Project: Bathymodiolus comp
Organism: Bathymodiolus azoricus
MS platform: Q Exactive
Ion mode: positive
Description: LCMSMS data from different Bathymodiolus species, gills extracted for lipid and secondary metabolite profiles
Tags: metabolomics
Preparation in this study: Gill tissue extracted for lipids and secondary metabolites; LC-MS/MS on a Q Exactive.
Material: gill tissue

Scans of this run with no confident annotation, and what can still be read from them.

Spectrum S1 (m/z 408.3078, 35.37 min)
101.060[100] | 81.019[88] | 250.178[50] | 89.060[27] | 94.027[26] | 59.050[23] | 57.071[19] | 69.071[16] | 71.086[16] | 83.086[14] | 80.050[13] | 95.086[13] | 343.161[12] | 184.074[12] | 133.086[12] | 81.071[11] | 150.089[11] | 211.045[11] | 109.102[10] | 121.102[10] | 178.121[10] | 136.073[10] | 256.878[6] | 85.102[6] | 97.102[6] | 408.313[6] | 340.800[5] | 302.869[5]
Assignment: Small ions: 133.086 C6H13O3+, 121.102 C9H13+, 109.102 C8H13+, 101.060 C5H9O2+, 97.102 C7H13+, 95.086 C7H11+, 89.060 C4H9O2+, 85.102 C6H13+, 83.086 C6H11+, 81.071 C6H9+, 80.050 C5H6N+, 71.086 C5H11+, 69.071 C5H9+, 59.050 C3H7O+. Commonly read as 89.060 (polyethylene glycol unit), though other structures fit.

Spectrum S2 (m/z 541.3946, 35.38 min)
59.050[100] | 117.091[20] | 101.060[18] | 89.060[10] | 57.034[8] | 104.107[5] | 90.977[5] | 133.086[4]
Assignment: [M+H]+ of C27H56O10; best candidate, uncertain: PPG (9), CC(O)COC(C)COC(C)COC(C)COC(C)COC(C)COC(C)COC(C)COC(C)CO. Likely class: Organooxygen compounds.
Structure candidates for C27H56O10 [M+H]+, most likely first: PPG (9), CC(O)COC(C)COC(C)COC(C)COC(C)COC(C)COC(C)COC(C)COC(C)CO, p=0.61; not listed, p=0.39
Peak formulas, by exact mass: 57.034 C3H5O+; 59.050 C3H7O+; 89.060 C4H9O2+; 101.060 C5H9O2+; 117.091 C6H13O2+; 133.086 C6H13O3+

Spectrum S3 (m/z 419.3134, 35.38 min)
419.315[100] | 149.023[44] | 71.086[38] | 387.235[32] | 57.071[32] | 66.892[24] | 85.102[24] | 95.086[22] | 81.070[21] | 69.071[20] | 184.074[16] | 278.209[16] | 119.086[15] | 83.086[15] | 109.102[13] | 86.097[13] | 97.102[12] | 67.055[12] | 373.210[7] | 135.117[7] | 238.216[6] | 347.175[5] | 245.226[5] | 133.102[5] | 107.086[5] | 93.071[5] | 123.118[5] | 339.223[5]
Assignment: Small ions: 135.117 C10H15+, 133.102 C10H13+, 123.118 C9H15+, 119.086 C9H11+, 109.102 C8H13+, 107.086 C8H11+, 97.102 C7H13+, 95.086 C7H11+, 93.071 C7H9+, 86.097 C5H12N+, 85.102 C6H13+, 83.086 C6H11+, 81.070 C6H9+, 71.086 C5H11+, 69.071 C5H9+, 67.055 C5H7+.

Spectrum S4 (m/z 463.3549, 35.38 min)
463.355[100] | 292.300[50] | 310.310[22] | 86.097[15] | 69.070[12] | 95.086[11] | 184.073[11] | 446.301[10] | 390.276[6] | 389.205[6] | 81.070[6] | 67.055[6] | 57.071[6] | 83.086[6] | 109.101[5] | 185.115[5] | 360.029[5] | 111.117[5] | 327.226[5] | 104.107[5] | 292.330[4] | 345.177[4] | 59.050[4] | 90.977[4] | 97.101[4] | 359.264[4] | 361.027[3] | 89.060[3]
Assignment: Small ions: 111.117 C8H15+, 109.101 C8H13+, 104.107 C5H14NO+, 97.101 C7H13+, 95.086 C7H11+, 89.060 C4H9O2+, 86.097 C5H12N+, 83.086 C6H11+, 81.070 C6H9+, 69.070 C5H9+, 67.055 C5H7+, 59.050 C3H7O+, 57.071 C4H9+.

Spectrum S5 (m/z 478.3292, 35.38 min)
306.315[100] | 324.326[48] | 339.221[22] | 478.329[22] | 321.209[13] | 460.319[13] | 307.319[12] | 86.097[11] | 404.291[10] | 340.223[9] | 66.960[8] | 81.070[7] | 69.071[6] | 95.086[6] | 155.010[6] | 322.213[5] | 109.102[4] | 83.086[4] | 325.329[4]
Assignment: A weak lead: LPE O-19:2, C24H48NO6P, [M+H]+.
Peak formulas, by exact mass: 69.071 C5H9+; 81.070 C6H9+; 83.086 C6H11+; 86.097 C5H12N+; 95.086 C7H11+; 109.102 C8H13+; 155.010 C3H8O5P+; 306.315 C21H40N+; 324.326 C21H42NO+; 460.319 C24H47NO5P+ (loss of H2O); 478.329 precursor

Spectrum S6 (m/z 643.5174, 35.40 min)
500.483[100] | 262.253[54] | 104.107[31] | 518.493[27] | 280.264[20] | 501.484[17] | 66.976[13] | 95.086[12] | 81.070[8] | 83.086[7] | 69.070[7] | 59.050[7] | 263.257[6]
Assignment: Tentatively CCCCCCCCCC=CCCC=CC(O)C(COP(=O)(O)CCN)NC(=O)CCCCCCCCCCCCCCC or a related isomer (C36H71N2O5P, [M+H]+). Likely class: Sphingolipids.
Structure candidates for C36H71N2O5P [M+H]+, most likely first: CCCCCCCCCC=CCCC=CC(O)C(COP(=O)(O)CCN)NC(=O)CCCCCCCCCCCCCCC, p=0.37; not listed, p=0.63
Peak formulas, by exact mass: 59.050 C3H7O+; 69.070 C5H9+; 81.070 C6H9+; 83.086 C6H11+; 95.086 C7H11+; 104.107 C5H14NO+; 262.253 C18H32N+; 280.264 C18H34NO+; 500.483 C34H62NO+; 518.493 C34H64NO2+

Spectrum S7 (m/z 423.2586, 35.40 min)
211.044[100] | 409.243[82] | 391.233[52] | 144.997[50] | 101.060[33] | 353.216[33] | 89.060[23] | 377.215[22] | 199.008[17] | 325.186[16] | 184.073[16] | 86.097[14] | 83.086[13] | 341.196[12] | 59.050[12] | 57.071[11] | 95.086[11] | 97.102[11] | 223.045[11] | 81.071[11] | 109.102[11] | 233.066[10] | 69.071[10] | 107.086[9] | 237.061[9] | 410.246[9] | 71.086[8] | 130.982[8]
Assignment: Precursor loses CH4O to 391.233. Small ions: 109.102 C8H13+, 107.086 C8H11+, 101.060 C5H9O2+, 97.102 C7H13+, 95.086 C7H11+, 89.060 C4H9O2+, 86.097 C5H12N+, 83.086 C6H11+, 81.071 C6H9+, 71.086 C5H11+, 69.071 C5H9+, 59.050 C3H7O+, 57.071 C4H9+. Commonly read as 89.060 (polyethylene glycol unit), though other structures fit.

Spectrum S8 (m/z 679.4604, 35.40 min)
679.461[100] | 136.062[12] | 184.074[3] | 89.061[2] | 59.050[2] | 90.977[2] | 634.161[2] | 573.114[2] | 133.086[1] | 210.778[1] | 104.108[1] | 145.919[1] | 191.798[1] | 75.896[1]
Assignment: The ion is C33H68NaO12+. This ion alone may not settle the call.

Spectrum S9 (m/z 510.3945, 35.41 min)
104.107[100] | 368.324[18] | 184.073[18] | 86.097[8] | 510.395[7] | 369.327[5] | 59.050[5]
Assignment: Ion C26H57NO6P+, likely [M+H]+ of C26H56NO6P; structure open. Likely class: Glycerophospholipids.
Peak formulas, by exact mass: 59.050 C3H7O+; 86.097 C5H12N+; 104.107 C5H14NO+; 184.073 C5H15NO4P+; 510.395 precursor

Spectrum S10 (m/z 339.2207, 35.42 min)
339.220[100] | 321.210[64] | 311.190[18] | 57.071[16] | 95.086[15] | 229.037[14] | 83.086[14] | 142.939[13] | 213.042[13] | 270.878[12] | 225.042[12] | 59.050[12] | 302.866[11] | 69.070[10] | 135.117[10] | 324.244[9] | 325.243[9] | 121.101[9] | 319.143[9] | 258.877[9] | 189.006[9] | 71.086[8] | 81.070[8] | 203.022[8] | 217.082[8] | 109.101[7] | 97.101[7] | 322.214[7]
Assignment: Precursor loses C2H4 to 311.190. Small ions: 135.117 C10H15+, 121.101 C9H13+, 109.101 C8H13+, 97.101 C7H13+, 95.086 C7H11+, 83.086 C6H11+, 81.070 C6H9+, 71.086 C5H11+, 69.070 C5H9+, 59.050 C3H7O+.

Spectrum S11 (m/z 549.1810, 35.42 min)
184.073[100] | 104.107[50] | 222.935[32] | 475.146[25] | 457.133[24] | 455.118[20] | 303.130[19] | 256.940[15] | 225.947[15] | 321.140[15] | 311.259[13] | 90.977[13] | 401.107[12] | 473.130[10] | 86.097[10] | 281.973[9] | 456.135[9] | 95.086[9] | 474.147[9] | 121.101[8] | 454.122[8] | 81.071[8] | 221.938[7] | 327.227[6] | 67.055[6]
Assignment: Small ions: 121.101 C9H13+, 104.107 C5H14NO+, 95.086 C7H11+, 86.097 C5H12N+, 81.071 C6H9+, 67.055 C5H7+. Commonly read as 104.107 (choline), though other structures fit.

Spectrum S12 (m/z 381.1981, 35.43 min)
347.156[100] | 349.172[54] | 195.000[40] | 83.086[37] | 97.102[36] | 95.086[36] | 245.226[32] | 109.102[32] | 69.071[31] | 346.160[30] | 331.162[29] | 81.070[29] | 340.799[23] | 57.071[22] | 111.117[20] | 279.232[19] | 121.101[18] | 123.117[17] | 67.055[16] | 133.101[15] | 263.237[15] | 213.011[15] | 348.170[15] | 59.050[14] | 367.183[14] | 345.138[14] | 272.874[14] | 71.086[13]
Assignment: Precursor loses CH4O to 349.172. Small ions: 133.101 C10H13+, 123.117 C9H15+, 121.101 C9H13+, 111.117 C8H15+, 109.102 C8H13+, 97.102 C7H13+, 95.086 C7H11+, 83.086 C6H11+, 81.070 C6H9+, 71.086 C5H11+, 69.071 C5H9+, 67.055 C5H7+.

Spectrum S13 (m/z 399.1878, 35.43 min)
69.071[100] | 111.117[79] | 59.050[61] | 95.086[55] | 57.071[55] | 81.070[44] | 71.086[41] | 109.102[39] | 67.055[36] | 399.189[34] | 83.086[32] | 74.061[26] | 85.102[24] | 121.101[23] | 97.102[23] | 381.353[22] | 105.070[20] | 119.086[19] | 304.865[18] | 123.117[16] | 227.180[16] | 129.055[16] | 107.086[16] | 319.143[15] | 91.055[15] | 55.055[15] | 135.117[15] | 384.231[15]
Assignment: Small ions: 135.117 C10H15+, 129.055 C6H9O3+, 123.117 C9H15+, 121.101 C9H13+, 119.086 C9H11+, 111.117 C8H15+, 109.102 C8H13+, 107.086 C8H11+, 105.070 C8H9+, 97.102 C7H13+, 95.086 C7H11+, 91.055 C7H7+, 85.102 C6H13+, 83.086 C6H11+, 81.070 C6H9+, 74.061 C3H8NO+, 71.086 C5H11+, 69.071 C5H9+, 67.055 C5H7+, 59.050 C3H7O+, 57.071 C4H9+, 55.055 C4H7+. Commonly read as 91.055 (benzyl or tropylium), though other structures fit.

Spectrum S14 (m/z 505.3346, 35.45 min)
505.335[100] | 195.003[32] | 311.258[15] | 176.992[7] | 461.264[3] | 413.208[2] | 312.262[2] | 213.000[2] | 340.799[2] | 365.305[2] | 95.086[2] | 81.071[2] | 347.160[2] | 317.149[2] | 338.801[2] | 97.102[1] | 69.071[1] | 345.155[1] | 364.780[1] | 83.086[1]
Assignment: The ion is C24H50NaO9+. This ion alone may not settle the call.

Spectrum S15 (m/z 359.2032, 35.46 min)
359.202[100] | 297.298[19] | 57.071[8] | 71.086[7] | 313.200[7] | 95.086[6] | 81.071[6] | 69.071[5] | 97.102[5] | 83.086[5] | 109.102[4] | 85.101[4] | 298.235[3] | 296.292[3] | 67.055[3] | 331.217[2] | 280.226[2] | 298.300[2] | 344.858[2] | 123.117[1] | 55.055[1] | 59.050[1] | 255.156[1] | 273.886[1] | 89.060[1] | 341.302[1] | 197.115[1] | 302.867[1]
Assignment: Precursor loses CH2O2 to 313.200. Small ions: 123.117 C9H15+, 109.102 C8H13+, 97.102 C7H13+, 95.086 C7H11+, 89.060 C4H9O2+, 85.101 C6H13+, 83.086 C6H11+, 81.071 C6H9+, 71.086 C5H11+, 69.071 C5H9+, 67.055 C5H7+, 59.050 C3H7O+, 55.055 C4H7+.

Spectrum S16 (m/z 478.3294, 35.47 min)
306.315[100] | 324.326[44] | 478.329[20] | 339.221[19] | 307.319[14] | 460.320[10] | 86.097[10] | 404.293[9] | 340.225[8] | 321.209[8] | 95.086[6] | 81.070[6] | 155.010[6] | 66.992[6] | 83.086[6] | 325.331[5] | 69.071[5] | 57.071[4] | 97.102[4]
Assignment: A weak lead: LPE O-19:2, C24H48NO6P, [M+H]+.
Peak formulas, by exact mass: 57.071 C4H9+; 69.071 C5H9+; 81.070 C6H9+; 83.086 C6H11+; 86.097 C5H12N+; 95.086 C7H11+; 97.102 C7H13+; 155.010 C3H8O5P+; 306.315 C21H40N+; 324.326 C21H42NO+; 404.293 C21H43NO4P+ (loss of C3H6O2); 460.320 C24H47NO5P+ (loss of H2O); 478.329 precursor

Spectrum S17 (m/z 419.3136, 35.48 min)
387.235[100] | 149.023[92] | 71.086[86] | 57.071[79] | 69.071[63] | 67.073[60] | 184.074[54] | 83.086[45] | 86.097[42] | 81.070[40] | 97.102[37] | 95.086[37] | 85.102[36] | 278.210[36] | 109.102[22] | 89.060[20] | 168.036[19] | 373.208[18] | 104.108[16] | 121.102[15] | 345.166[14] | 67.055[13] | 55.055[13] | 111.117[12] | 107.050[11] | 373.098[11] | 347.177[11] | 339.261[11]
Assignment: Small ions: 121.102 C9H13+, 111.117 C8H15+, 109.102 C8H13+, 107.050 C7H7O+, 104.108 C5H14NO+, 97.102 C7H13+, 95.086 C7H11+, 89.060 C4H9O2+, 86.097 C5H12N+, 85.102 C6H13+, 83.086 C6H11+, 81.070 C6H9+, 71.086 C5H11+, 69.071 C5H9+, 67.055 C5H7+, 57.071 C4H9+, 55.055 C4H7+. Commonly read as 104.108 (choline), 89.060 (polyethylene glycol unit), though other structures fit.

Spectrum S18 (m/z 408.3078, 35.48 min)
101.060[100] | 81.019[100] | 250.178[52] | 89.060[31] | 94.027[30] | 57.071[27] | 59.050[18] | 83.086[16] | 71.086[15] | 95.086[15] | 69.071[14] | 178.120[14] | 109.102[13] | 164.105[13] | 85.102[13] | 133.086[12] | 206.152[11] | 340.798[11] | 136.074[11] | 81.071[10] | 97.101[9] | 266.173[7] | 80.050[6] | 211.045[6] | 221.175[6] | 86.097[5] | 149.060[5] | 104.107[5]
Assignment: Small ions: 133.086 C6H13O3+, 109.102 C8H13+, 104.107 C5H14NO+, 101.060 C5H9O2+, 97.101 C7H13+, 95.086 C7H11+, 89.060 C4H9O2+, 86.097 C5H12N+, 85.102 C6H13+, 83.086 C6H11+, 81.071 C6H9+, 80.050 C5H6N+, 71.086 C5H11+, 69.071 C5H9+, 57.071 C4H9+. Commonly read as 89.060 (polyethylene glycol unit), though other structures fit.

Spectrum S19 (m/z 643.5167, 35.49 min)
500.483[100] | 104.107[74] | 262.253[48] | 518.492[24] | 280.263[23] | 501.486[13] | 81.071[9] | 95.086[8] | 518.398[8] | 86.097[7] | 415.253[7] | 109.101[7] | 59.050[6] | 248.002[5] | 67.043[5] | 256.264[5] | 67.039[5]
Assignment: Tentatively CCCCCCCCCC=CCCC=CC(O)C(COP(=O)(O)CCN)NC(=O)CCCCCCCCCCCCCCC or a related isomer (C36H71N2O5P, [M+H]+). Likely class: Sphingolipids.
Structure candidates for C36H71N2O5P [M+H]+, most likely first: CCCCCCCCCC=CCCC=CC(O)C(COP(=O)(O)CCN)NC(=O)CCCCCCCCCCCCCCC, p=0.36; not listed, p=0.64
Peak formulas, by exact mass: 59.050 C3H7O+; 81.071 C6H9+; 86.097 C5H12N+; 95.086 C7H11+; 104.107 C5H14NO+; 109.101 C8H13+; 256.264 C16H34NO+; 262.253 C18H32N+; 280.263 C18H34NO+; 500.483 C34H62NO+; 518.398 C28H57NO5P+; 518.492 C34H64NO2+
